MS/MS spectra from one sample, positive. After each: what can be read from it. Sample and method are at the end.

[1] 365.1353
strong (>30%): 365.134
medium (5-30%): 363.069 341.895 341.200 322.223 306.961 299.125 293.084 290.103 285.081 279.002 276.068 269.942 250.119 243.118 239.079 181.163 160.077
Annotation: Mass differences fit C2H5NO2 to 290.103. No confident formula. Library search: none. RT 52 s.

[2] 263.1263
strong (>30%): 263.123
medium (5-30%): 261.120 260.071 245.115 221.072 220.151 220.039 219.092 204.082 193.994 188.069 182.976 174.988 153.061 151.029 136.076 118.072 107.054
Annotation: Mass differences fit H2O to 245.115. No confident formula. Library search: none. RT 221 s.

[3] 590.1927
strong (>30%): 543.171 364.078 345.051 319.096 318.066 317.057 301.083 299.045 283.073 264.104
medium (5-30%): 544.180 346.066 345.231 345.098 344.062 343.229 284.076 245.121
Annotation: Mass differences fit CH2O2 to 544.180. Formula candidates: C28H32NO13+ (96% of fragment height). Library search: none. RT 225 s.

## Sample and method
Source given for the study: mixed oral bacterial isolates
Mass spectrometer: maXis
This injection: material: biofilm extract
Data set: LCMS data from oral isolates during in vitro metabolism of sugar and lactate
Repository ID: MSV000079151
